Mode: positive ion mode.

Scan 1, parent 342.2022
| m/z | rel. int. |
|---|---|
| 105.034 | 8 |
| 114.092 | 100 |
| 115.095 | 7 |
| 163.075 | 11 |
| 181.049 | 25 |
Tentative formulas, best first: C16H28N3O5+ (score 0.54, explains 69%). Top candidate: [M+H]+ of C16H27N3O5. Under C16H28N3O5+: fragment formulas: 181.049 C9H9O4+, 163.075 C10H11O2+, 114.092 C6H12NO+, 105.034 C7H5O+. RT 1.1 min.

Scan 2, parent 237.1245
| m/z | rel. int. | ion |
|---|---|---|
| 84.082 | 5 |  |
| 84.960 | 15 |  |
| 89.060 | 36 |  |
| 95.050 | 7 | C6H7O+ (loss of C6H10N2O2) |
| 109.065 | 5 | C7H9O+ (loss of C5H8N2O2) |
| 111.044 | 7 | C6H7O2+ (loss of C6H10N2O) |
| 120.081 | 77 | C8H10N+ (loss of C4H7NO3) |
| 121.084 | 8 |  |
| 133.086 | 17 |  |
| 136.076 | 7 | C8H10NO+ (loss of C4H7NO2) |
| 149.061 | 5 |  |
| 163.075 | 7 | C10H11O2+ (loss of C2H6N2O) |
| 166.086 | 100 | C9H12NO2+ (loss of C3H5NO) |
| 167.090 | 11 |  |
| 179.070 | 6 | C10H11O3+ (loss of C2H6N2) |
| 188.059 | 9 |  |
| 191.118 | 6 | C11H15N2O+ (loss of CH2O2) |
| 198.044 | 8 |  |
| 203.094 | 10 |  |
| 216.054 | 53 |  |
| 221.083 | 5 |  |
| 234.065 | 11 |  |
C12H17N2O3+; most likely C12H16N2O3 as [M+H]+. No structure assigned. Class: Carboxylic acids and derivatives. This scan alone may not settle the call. RT 1.1 min.
Structure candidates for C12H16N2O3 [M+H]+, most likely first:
- 16% 2-[[2-(methylamino)acetyl]amino]-3-phenylpropanoic acid, CNCC(=O)NC(Cc1ccccc1)C(=O)O (in silico)
- 3% beta-Ala-Phe, NCCC(=O)NC(Cc1ccccc1)C(=O)O
- 81% none of these

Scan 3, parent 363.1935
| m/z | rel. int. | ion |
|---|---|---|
| 146.060 | 18 | C9H8NO+ |
| 167.071 | 4 | C9H11O3+ (loss of C10H16N2O2) |
| 185.043 | 4 |  |
| 188.071 | 100 | C11H10NO2+ (loss of C8H17NO3) |
| 189.074 | 14 |  |
| 203.053 | 9 |  |
| 205.097 | 33 | C11H13N2O2+ (loss of C8H14O3) |
| 206.100 | 5 |  |
| 303.086 | 5 |  |
| 303.146 | 5 |  |
Ion formula probably C19H27N2O5+. RT 1.1 min.

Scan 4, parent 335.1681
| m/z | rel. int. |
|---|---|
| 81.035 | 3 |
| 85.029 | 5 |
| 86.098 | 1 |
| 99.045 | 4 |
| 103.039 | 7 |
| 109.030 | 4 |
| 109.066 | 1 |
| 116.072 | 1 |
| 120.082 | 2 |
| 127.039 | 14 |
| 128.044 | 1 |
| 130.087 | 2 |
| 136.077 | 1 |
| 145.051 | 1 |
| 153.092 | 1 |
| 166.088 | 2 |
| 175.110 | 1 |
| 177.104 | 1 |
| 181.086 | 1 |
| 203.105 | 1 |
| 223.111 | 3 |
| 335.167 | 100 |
Low-mass fragments fit 130.087 C6H12NO2+, 127.039 C6H7O3+, 116.072 C5H10NO2+, 109.066 C7H9O+, 103.039 C4H7O3+, 85.029 C4H5O2+. RT 1.2 min.

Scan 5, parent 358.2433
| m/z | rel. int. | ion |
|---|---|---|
| 84.082 | 13 |  |
| 85.029 | 66 | C4H5O2+ |
| 86.097 | 17 |  |
| 89.060 | 67 | C4H9O2+ |
| 97.030 | 23 |  |
| 99.045 | 9 | C5H7O2+ |
| 101.060 | 58 | C5H9O2+ |
| 102.092 | 100 |  |
| 116.072 | 17 |  |
| 123.118 | 13 |  |
| 127.039 | 58 | C6H7O3+ |
| 129.104 | 28 |  |
| 133.086 | 47 | C6H13O3+ |
| 145.049 | 54 | C6H9O4+ |
| 145.087 | 28 |  |
| 151.098 | 23 |  |
| 163.063 | 8 |  |
| 163.077 | 21 |  |
| 200.105 | 10 |  |
| 207.124 | 7 |  |
| 313.185 | 87 | C13H29O8+ (loss of C2H7N) |
| 314.193 | 10 |  |
Ion formula probably C15H36NO8+. This scan alone may not settle the call. RT 1.3 min.

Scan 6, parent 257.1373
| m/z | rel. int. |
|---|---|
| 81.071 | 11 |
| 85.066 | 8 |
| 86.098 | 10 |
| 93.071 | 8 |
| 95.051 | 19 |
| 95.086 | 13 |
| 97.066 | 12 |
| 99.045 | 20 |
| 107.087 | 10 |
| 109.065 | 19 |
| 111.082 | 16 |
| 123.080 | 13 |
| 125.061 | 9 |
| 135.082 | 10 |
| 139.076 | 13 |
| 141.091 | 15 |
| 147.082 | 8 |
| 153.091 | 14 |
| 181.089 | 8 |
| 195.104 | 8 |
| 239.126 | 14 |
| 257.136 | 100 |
Mass differences fit H2O to 239.126. Low-mass fragments fit 141.091 C8H13O2+, 109.065 C7H9O+, 99.045 C5H7O2+, 95.086 C7H11+. RT 1.4 min.

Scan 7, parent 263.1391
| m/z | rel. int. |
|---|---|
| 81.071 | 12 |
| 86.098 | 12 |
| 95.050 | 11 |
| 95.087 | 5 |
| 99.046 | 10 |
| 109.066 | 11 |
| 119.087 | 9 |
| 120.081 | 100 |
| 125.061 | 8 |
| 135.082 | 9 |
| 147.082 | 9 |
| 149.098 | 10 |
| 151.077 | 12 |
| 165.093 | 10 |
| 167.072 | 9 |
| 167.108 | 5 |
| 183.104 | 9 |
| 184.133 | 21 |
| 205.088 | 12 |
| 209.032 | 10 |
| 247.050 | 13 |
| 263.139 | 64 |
Ion formula probably C14H19N2O3+. RT 1.4 min.

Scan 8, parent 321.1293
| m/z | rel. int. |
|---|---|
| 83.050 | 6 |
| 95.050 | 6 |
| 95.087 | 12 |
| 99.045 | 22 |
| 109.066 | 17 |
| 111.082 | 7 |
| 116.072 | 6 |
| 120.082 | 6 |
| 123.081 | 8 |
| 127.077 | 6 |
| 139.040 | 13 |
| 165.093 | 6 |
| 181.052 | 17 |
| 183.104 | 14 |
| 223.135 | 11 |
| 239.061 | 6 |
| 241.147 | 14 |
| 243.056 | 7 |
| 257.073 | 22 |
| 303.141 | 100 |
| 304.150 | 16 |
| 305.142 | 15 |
Low-mass fragments fit 95.050 C6H7O+. RT 1.6 min.

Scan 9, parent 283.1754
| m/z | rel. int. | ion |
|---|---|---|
| 89.060 | 100 | C4H9O2+ (loss of C8H18O5) |
| 90.064 | 6 |  |
| 95.049 | 5 | C6H7O+ (loss of C6H20O6) |
| 99.044 | 6 | C5H7O2+ (loss of C7H20O5) |
| 109.065 | 4 | C7H9O+ (loss of C5H18O6) |
| 133.086 | 47 | C6H13O3+ (loss of C6H14O4) |
| 134.090 | 5 |  |
| 139.075 | 4 | C8H11O2+ (loss of C4H16O5) |
| 177.112 | 9 | C8H17O4+ (loss of C4H10O3) |
| 225.090 | 7 |  |
| 225.110 | 20 |  |
| 239.057 | 4 |  |
| 239.149 | 5 | C10H23O6+ (loss of C2H4O) |
| 247.133 | 4 |  |
| 253.085 | 16 |  |
| 257.069 | 5 |  |
| 265.141 | 11 |  |
| 267.156 | 7 |  |
| 283.175 | 6 | C12H27O7+ (precursor) |
Likely Hexaethylene glycol, OCCOCCOCCOCCOCCOCCO (C12H26O7, [M+H]+). Class: Organooxygen compounds. RT 1.7 min.
Structure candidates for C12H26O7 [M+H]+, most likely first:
- 84% Hexaethylene glycol, OCCOCCOCCOCCOCCOCCO
- 16% none of these

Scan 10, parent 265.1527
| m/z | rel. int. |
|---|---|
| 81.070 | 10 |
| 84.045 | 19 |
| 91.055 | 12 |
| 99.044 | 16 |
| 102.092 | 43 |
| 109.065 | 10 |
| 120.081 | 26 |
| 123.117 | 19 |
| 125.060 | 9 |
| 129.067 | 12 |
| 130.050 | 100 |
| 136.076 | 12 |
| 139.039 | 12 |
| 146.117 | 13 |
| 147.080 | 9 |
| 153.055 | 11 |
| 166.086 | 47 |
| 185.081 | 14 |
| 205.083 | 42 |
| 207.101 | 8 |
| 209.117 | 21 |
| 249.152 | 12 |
Low-mass fragments fit 130.050 C5H8NO3+, 125.060 C7H9O2+, 123.117 C9H15+, 109.065 C7H9O+, 102.092 C5H12NO+, 99.044 C5H7O2+, 84.045 C4H6NO+, 81.070 C6H9+. RT 1.8 min.

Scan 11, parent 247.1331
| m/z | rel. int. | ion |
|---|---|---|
| 85.040 | 100 |  |
| 95.050 | 37 | C6H7O+ (loss of C9H12O2) |
| 99.056 | 24 |  |
| 105.070 | 19 | C8H9+ (loss of C7H10O3) |
| 119.086 | 27 | C9H11+ (loss of C6H8O3) |
| 123.081 | 39 |  |
| 131.086 | 25 | C10H11+ (loss of C5H8O3) |
| 145.101 | 25 | C11H13+ (loss of C4H6O3) |
| 159.080 | 36 | C11H11O+ (loss of C4H8O2) |
| 159.117 | 18 | C12H15+ (loss of C3H4O3) |
| 161.096 | 14 | C11H13O+ (loss of C4H6O2) |
| 171.117 | 16 | C13H15+ (loss of C2H4O3) |
| 173.132 | 15 | C13H17+ (loss of C2H2O3) |
| 183.116 | 13 | C14H15+ (loss of CH2O2 + H2O) |
| 187.112 | 19 | C13H15O+ (loss of C2H4O2) |
| 189.091 | 18 | C12H13O2+ (loss of C3H6O) |
| 199.112 | 63 | C14H15O+ (loss of CH4O2) |
| 201.128 | 18 | C14H17O+ (loss of CH2O2) |
| 211.112 | 25 | C15H15O+ (loss of 2 H2O) |
| 217.122 | 19 | C14H17O2+ (loss of CH2O) |
| 229.122 | 21 | C15H17O2+ (loss of H2O) |
| 247.133 | 58 | C15H19O3+ (precursor) |
The ion is C15H19O3+. RT 2.1 min.

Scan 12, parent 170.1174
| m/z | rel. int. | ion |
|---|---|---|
| 79.055 | 29 | C6H7+ (loss of C3H9NO2) |
| 81.070 | 24 | C6H9+ (loss of C3H7NO2) |
| 83.086 | 60 | C6H11+ (loss of C3H5NO2) |
| 85.029 | 16 | C4H5O2+ (loss of C5H11N) |
| 89.071 | 12 |  |
| 93.070 | 31 | C7H9+ (loss of C2H7NO2) |
| 95.050 | 11 | C6H7O+ (loss of C3H9NO) |
| 95.086 | 17 | C7H11+ (loss of C2H5NO2) |
| 97.102 | 75 | C7H13+ (loss of C2H3NO2) |
| 99.008 | 12 |  |
| 107.086 | 83 | C8H11+ (loss of CH5NO2) |
| 109.102 | 72 | C8H13+ (loss of CH3NO2) |
| 111.081 | 28 | C7H11O+ (loss of C2H5NO) |
| 119.086 | 11 |  |
| 124.112 | 34 | C8H14N+ (loss of CH2O2) |
| 125.096 | 91 |  |
| 135.080 | 33 |  |
| 137.096 | 12 |  |
| 142.123 | 26 | C8H16NO+ (loss of CO) |
| 153.091 | 29 | C9H13O2+ (loss of NH3) |
| 154.123 | 100 |  |
| 170.117 | 52 | C9H16NO2+ (precursor) |
C9H16NO2+; most likely C9H15NO2 as [M+H]+. No structure assigned. RT 2.2 min.

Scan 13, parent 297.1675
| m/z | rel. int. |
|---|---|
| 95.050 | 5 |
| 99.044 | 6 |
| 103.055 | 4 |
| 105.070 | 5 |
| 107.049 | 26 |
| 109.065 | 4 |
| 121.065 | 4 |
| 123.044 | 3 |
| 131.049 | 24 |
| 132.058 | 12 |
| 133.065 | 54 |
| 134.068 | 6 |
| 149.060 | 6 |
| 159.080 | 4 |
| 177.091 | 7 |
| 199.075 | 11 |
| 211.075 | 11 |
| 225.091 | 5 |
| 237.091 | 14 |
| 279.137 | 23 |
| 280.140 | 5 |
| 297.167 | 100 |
Low-mass fragments fit 105.070 C8H9+, 103.055 C8H7+, 99.044 C5H7O2+, 95.050 C6H7O+. RT 2.3 min.

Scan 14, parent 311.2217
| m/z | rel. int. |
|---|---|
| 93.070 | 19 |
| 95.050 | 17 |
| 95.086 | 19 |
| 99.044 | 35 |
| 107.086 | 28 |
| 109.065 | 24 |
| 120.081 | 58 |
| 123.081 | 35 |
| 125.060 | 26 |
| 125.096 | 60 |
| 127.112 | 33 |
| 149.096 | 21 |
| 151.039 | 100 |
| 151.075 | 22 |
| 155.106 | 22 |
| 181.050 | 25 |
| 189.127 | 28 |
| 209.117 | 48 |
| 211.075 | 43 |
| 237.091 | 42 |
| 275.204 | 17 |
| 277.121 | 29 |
Low-mass fragments fit 125.060 C7H9O2+, 120.081 C8H10N+, 109.065 C7H9O+, 107.086 C8H11+, 99.044 C5H7O2+, 95.086 C7H11+, 95.050 C6H7O+, 93.070 C7H9+. RT 2.5 min.

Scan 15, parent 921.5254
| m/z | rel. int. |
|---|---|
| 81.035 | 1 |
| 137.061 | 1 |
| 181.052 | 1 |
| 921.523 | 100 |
Ion formula probably C40H82NaO21+. This ion alone may not settle the call. RT 2.9 min.

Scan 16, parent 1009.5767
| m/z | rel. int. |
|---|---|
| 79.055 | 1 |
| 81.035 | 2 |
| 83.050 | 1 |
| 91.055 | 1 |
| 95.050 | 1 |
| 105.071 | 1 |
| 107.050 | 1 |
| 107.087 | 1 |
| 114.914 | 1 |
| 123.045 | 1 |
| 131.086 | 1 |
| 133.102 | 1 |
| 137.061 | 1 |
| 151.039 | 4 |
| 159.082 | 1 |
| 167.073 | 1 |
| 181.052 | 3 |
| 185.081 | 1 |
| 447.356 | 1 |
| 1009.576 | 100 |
Ion formula probably C44H90NaO23+. This ion alone may not settle the call. RT 3.0 min.

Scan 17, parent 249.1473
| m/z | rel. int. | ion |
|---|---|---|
| 81.070 | 11 | C6H9+ (loss of C9H12O3) |
| 85.065 | 12 | C5H9O+ (loss of C10H12O2) |
| 93.070 | 13 | C7H9+ (loss of C8H12O3) |
| 99.045 | 18 | C5H7O2+ (loss of C10H14O) |
| 105.070 | 13 | C8H9+ (loss of C7H12O3) |
| 107.086 | 15 | C8H11+ (loss of C7H10O3) |
| 109.065 | 13 | C7H9O+ (loss of C8H12O2) |
| 119.086 | 12 | C9H11+ (loss of C6H10O3) |
| 121.101 | 10 |  |
| 123.081 | 14 |  |
| 131.086 | 19 | C10H11+ (loss of C5H10O3) |
| 133.101 | 12 | C10H13+ (loss of C5H8O3) |
| 145.101 | 22 | C11H13+ (loss of C4H8O3) |
| 159.080 | 12 | C11H11O+ (loss of C4H10O2) |
| 163.112 | 11 | C11H15O+ (loss of C4H6O2) |
| 171.117 | 14 | C13H15+ (loss of C2H6O3) |
| 173.096 | 15 | C12H13O+ (loss of C3H8O2) |
| 175.112 | 11 | C12H15O+ (loss of C3H6O2) |
| 191.107 | 20 | C12H15O2+ (loss of C3H6O) |
| 231.138 | 15 | C15H19O2+ (loss of H2O) |
| 233.153 | 14 |  |
| 249.150 | 100 | C15H21O3+ (precursor) |
Ion formula probably C15H21O3+. This scan alone may not settle the call. RT 3.0 min.

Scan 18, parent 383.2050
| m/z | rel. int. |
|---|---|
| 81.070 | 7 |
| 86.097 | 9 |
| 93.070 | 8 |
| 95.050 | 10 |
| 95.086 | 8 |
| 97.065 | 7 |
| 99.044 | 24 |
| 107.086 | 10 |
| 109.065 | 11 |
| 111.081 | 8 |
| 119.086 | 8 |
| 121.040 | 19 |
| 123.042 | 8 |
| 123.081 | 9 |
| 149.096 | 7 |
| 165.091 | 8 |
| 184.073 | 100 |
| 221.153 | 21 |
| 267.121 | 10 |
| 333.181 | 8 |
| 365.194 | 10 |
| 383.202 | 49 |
Tentative formulas, best first: C14H32N4O6P+ (score 0.18, explains 100%). Mass differences fit C6H10O5 to 221.153. Low-mass fragments fit 119.086 C9H11+, 111.081 C7H11O+, 109.065 C7H9O+, 107.086 C8H11+, 99.044 C5H7O2+, 97.065 C6H9O+, 95.086 C7H11+, 95.050 C6H7O+, 93.070 C7H9+, 86.097 C5H12N+, 81.070 C6H9+. RT 3.0 min.

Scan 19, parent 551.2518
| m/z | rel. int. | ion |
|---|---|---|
| 107.086 | 5 | C8H11+ |
| 133.101 | 24 | C10H13+ |
| 137.096 | 13 | C9H13O+ |
| 181.049 | 100 | C9H9O4+ |
| 182.053 | 11 |  |
| 191.143 | 13 | C13H19O+ |
| 199.060 | 8 | C9H11O5+ |
| 343.102 | 4 | C15H19O9+ |
C28H39O11+; most likely C28H38O11 as [M+H]+. No structure assigned. This scan alone may not settle the call. RT 3.3 min.
Structure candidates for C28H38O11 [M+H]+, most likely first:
- 16% COc1cc(C(=O)OCC2OC(OC(C)C=CC3C(C)=CC(=O)CC3(C)C)C(O)C(O)C2O)cc(OC)c1O (in silico)
- 84% none of these

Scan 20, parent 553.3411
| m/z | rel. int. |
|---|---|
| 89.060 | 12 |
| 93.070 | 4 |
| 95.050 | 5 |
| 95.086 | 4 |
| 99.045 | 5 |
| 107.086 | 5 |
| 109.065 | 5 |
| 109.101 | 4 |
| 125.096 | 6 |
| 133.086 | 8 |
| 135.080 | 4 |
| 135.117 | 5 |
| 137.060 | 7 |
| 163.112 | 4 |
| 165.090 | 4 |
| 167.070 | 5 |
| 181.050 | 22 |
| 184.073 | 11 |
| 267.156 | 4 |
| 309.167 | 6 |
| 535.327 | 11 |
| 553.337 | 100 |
Low-mass fragments fit 135.117 C10H15+, 109.101 C8H13+, 109.065 C7H9O+, 107.086 C8H11+, 99.045 C5H7O2+, 95.086 C7H11+, 95.050 C6H7O+, 93.070 C7H9+, 89.060 C4H9O2+. RT 3.4 min.

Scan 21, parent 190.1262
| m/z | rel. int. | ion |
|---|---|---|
| 78.001 | 10 | CH4NOS+ (loss of C8H16) |
| 86.097 | 5 | C5H12N+ (loss of C4H8OS) |
| 95.086 | 1 | C7H11+ (loss of C2H9NOS) |
| 105.070 | 3 |  |
| 107.086 | 2 | C8H11+ (loss of CH9NOS) |
| 109.101 | 1 | C8H13+ (loss of CH7NOS) |
| 119.086 | 2 |  |
| 121.101 | 2 |  |
| 131.049 | 2 |  |
| 131.086 | 3 |  |
| 133.101 | 9 |  |
| 134.063 | 28 | C5H12NOS+ (loss of C4H8) |
| 135.067 | 2 |  |
| 135.080 | 1 |  |
| 145.101 | 4 |  |
| 147.117 | 2 |  |
| 148.079 | 3 | C6H14NOS+ (loss of C3H6) |
| 149.096 | 2 |  |
| 163.075 | 2 |  |
| 167.977 | 1 |  |
| 173.132 | 3 |  |
| 190.126 | 100 | C9H20NOS+ (precursor) |
Ion formula probably C9H20NOS+. RT 3.5 min.

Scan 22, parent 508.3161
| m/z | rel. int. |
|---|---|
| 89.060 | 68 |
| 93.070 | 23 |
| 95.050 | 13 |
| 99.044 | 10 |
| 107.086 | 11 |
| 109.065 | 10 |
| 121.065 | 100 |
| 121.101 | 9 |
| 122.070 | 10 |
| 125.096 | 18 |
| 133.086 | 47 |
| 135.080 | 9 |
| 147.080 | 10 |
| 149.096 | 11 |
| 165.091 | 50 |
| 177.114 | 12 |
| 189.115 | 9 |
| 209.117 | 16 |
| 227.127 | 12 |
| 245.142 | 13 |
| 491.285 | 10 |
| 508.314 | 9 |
Low-mass fragments fit 121.065 C8H9O+, 109.065 C7H9O+, 107.086 C8H11+, 99.044 C5H7O2+, 95.050 C6H7O+, 93.070 C7H9+, 89.060 C4H9O2+. RT 3.6 min.

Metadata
Listed for the study as a whole: Homo sapiens, environmental samples
Mass spectrometer: Orbitrap (Q-Exactive)
Preparation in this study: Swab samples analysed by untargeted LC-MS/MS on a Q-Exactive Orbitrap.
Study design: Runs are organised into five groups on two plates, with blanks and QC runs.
Material: swab
